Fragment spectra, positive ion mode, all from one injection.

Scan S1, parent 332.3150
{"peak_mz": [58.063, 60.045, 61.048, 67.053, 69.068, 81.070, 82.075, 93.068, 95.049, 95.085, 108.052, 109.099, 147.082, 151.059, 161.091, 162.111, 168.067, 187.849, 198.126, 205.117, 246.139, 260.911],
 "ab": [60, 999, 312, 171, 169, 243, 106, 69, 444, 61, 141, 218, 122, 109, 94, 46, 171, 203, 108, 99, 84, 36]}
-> Composition C19H42NO3+; not identified further. This scan alone may not settle the call. RT = 1.0 min

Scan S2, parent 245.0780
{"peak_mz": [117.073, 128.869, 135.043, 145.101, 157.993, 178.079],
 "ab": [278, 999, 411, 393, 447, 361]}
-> Best ion formula, uncertain: C12H14NaO4+. This scan alone may not settle the call. Some main peaks are unassigned, so the spectrum may be mixed. RT = 1.0 min

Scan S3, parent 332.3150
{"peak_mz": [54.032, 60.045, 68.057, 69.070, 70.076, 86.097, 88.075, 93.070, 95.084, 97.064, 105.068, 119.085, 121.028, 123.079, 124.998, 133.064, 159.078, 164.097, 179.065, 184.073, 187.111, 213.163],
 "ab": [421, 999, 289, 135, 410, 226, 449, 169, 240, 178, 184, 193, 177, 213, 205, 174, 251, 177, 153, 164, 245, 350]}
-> Composition C19H42NO3+; not identified further. This scan alone may not settle the call. RT = 1.0 min

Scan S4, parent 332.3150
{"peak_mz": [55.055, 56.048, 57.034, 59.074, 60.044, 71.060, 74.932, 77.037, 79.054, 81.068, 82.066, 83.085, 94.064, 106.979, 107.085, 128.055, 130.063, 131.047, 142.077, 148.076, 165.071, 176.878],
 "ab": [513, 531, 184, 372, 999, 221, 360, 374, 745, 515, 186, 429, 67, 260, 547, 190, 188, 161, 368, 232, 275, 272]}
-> Composition C19H42NO3+; not identified further. This scan alone may not settle the call. RT = 1.0 min

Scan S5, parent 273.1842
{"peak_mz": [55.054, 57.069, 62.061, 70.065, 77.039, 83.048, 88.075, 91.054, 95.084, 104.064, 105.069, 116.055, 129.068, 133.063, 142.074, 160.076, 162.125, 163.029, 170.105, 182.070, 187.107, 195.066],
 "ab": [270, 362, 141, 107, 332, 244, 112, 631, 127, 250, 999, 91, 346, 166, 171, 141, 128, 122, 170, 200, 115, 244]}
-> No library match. No formula scored well. Small ions: 105.069 C8H9+, 91.054 C7H7+, 77.039 C6H5+, 70.065 C4H8N+, 57.069 C4H9+, 55.054 C4H7+. RT = 1.0 min

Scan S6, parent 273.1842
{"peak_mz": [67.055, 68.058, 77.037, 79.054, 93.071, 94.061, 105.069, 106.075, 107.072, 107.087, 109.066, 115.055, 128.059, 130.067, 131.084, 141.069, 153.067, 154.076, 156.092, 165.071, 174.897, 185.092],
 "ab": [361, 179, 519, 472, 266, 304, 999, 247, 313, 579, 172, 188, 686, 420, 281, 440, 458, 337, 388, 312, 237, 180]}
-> Best ion formula, uncertain: C18H25O2+. Some main peaks are unassigned, so the spectrum may be mixed. RT = 1.1 min

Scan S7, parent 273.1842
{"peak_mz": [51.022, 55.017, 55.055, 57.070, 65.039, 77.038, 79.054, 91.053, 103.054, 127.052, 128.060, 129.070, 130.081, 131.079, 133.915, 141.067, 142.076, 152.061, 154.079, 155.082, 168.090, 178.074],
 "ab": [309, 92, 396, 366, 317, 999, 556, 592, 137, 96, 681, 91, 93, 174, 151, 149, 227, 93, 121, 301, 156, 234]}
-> Best ion formula, uncertain: C18H25O2+. RT = 1.1 min

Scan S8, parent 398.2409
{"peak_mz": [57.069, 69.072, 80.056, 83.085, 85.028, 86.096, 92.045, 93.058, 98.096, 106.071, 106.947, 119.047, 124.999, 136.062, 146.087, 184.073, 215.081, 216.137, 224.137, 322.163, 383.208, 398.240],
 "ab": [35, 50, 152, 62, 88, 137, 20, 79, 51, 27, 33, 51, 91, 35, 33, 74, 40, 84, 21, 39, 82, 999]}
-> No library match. No formula scored well. Small ions: 98.096 C6H12N+, 86.096 C5H12N+, 85.028 C4H5O2+, 83.085 C6H11+. RT = 1.1 min

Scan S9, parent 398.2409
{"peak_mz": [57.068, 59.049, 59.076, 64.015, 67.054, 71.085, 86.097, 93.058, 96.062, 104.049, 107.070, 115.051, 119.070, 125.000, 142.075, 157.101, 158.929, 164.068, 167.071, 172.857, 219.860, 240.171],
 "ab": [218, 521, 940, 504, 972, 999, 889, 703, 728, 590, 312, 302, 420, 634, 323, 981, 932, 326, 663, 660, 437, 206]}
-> Best ion formula, uncertain: C21H33N3NaO3+. Another ion of the same compound would help confirm this. Estimated probability 0.70. RT = 1.1 min.
Fragment ions: 59.049 = C3H7O+ | 67.054 = C5H7+ | 71.085 = C5H11+ | 86.097 = C5H12N+ | 93.058 = C6H7N+• | 104.049 = C7H6N+ | 107.070 = C4H11O3+ | 119.070 = C5H11O3+ | 157.101 = C12H13+ | 164.068 = C7H11NNaO2+ | 167.071 = C10H10NNa+•

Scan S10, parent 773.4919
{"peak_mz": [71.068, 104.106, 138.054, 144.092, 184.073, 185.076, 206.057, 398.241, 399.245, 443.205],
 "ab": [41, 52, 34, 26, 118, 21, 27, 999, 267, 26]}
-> Best ion formula, uncertain: C42H66N6NaO6+. Another ion of the same compound would help confirm this. Estimated probability 0.69. RT = 1.1 min.
Fragment ions: 104.106 = C5H14NO+

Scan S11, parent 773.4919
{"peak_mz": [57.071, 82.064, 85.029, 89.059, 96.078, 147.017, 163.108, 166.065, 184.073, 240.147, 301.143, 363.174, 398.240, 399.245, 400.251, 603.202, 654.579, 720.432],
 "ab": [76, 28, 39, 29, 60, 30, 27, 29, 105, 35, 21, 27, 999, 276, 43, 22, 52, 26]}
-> Best ion formula, uncertain: C42H66N6NaO6+. Another ion of the same compound would help confirm this. Estimated probability 0.67. RT = 1.1 min.
Fragment ions: 96.078 = C4H11NNa+

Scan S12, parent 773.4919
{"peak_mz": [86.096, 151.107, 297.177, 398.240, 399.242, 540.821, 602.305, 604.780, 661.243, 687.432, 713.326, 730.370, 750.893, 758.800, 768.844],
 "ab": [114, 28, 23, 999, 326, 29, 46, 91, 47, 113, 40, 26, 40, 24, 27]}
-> Best ion formula, uncertain: C42H66N6NaO6+. Another ion of the same compound would help confirm this. Estimated probability 0.75. RT = 1.1 min.
Fragment ions: 86.096 = C5H12N+

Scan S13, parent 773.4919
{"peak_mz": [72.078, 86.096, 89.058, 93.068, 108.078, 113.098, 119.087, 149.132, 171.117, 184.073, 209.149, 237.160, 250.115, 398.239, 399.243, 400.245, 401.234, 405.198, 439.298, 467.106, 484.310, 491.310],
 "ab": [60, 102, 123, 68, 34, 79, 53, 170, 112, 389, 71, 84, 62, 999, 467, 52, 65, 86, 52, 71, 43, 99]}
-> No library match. No formula scored well. Small ions: 171.117 C13H15+, 149.132 C11H17+, 86.096 C5H12N+. RT = 1.1 min

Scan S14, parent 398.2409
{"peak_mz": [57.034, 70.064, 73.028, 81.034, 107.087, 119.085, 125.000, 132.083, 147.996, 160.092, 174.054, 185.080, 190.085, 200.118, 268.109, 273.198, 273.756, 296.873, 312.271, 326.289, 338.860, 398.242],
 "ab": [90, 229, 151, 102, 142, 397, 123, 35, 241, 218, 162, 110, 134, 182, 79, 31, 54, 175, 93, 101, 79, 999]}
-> Best ion formula, uncertain: C21H33N3NaO3+. Another ion of the same compound would help confirm this. Estimated probability 0.72. RT = 1.1 min.
Fragment ions: 57.034 = C3H5O+ | 73.028 = C3H5O2+ | 81.034 = C5H5O+ | 119.085 = C9H11+ | 174.054 = C10H8NO2+ | 185.080 = C7H11N3O3+• | 190.085 = C11H12NO2+ | 200.118 = C12H14N3+ (loss of C9H19NaO3) | 398.242 = precursor

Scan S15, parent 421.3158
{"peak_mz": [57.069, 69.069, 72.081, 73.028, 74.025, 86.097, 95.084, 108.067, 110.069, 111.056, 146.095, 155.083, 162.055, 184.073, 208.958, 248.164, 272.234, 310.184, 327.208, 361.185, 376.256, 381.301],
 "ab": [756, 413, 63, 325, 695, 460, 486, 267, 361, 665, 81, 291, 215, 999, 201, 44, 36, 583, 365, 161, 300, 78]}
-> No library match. No formula scored well. Losses from the precursor: C2H7N to 376.256. Small ions: 86.097 C5H12N+, 73.028 C3H5O2+, 72.081 C4H10N+, 69.069 C5H9+, 57.069 C4H9+. RT = 1.1 min

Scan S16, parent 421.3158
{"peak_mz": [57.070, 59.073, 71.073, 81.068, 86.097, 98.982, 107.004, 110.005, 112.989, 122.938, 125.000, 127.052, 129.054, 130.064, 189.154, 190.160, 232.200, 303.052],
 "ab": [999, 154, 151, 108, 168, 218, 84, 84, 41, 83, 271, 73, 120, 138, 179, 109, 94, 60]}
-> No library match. No formula scored well. Small ions: 86.097 C5H12N+, 57.070 C4H9+. RT = 1.1 min

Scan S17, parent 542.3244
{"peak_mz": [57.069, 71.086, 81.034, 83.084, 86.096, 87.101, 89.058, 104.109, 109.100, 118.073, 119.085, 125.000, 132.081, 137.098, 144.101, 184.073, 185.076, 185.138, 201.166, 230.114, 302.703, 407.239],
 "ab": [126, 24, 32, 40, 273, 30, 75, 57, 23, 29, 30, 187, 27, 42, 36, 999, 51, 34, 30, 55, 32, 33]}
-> Probably LPC 20:5, C28H48NO7P, as [M+H]+. Estimated probability 0.79. RT = 1.2 min.
Fragment ions: 57.069 = C4H9+ | 86.096 = C5H12N+ | 125.000 = C2H6O4P+ | 230.114 = C7H21NO5P+

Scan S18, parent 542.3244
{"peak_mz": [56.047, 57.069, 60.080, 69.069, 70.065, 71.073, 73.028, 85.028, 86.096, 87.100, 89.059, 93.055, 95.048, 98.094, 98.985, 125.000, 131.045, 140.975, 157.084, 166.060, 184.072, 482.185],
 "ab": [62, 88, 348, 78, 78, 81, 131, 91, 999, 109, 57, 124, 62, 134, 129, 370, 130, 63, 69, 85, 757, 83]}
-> Ion C28H49NO7P+, likely [M+H]+ of C28H48NO7P; structure open. Likely class: Glycerophospholipids. Estimated probability 0.79. RT = 1.2 min.
Fragment ions: 60.080 = C3H10N+ | 69.069 = C5H9+ | 70.065 = C4H8N+ | 73.028 = C3H5O2+ | 85.028 = C4H5O2+ | 86.096 = C5H12N+ | 93.055 = C3H9O3+ | 95.048 = C6H7O+ | 98.985 = H4O4P+ | 125.000 = C2H6O4P+

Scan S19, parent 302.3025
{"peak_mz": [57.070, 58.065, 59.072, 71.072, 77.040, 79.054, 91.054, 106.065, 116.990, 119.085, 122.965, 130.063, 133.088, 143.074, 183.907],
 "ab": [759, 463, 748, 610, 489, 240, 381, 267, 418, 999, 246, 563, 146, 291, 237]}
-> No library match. No formula scored well. Small ions: 91.054 C7H7+, 79.054 C6H7+, 58.065 C3H8N+, 57.070 C4H9+. RT = 1.2 min

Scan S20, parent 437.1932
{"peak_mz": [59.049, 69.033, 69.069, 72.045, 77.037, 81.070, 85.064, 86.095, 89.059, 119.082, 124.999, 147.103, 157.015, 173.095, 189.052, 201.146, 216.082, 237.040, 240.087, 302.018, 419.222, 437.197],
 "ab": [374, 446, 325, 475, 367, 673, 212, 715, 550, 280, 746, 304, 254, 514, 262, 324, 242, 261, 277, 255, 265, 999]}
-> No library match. No formula scored well. Small ions: 89.059 C4H9O2+, 81.070 C6H9+, 72.045 C3H6NO+, 69.069 C5H9+, 59.049 C3H7O+. RT = 1.2 min

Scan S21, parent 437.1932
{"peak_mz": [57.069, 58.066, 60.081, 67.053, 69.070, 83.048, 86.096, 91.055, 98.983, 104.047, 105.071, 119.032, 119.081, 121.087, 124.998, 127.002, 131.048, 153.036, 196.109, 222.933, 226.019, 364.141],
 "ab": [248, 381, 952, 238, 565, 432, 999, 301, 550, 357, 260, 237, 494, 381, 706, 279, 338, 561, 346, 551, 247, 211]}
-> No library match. No formula scored well. Small ions: 127.002 C5H3O4+, 119.081 C4H11N2O2+, 91.055 C7H7+, 86.096 C5H12N+, 69.070 C5H9+, 60.081 C3H10N+, 57.069 C4H9+. RT = 1.2 min

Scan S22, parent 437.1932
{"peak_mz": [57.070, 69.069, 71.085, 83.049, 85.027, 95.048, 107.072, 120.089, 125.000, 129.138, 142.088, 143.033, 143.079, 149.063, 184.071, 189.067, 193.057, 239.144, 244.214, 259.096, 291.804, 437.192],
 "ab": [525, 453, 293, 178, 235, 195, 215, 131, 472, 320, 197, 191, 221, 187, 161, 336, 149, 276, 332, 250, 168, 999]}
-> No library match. No formula scored well. Small ions: 129.138 C7H17N2+, 83.049 C5H7O+, 71.085 C5H11+, 69.069 C5H9+, 57.070 C4H9+. RT = 1.2 min

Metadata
Species: Tunicata
Instrument: 6545 Q-TOF LC/MS
Preparation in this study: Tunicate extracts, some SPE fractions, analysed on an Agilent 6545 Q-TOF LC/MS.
Method: Agilent 6545 Q-TOF LC/MS
Material: tunicate
Study: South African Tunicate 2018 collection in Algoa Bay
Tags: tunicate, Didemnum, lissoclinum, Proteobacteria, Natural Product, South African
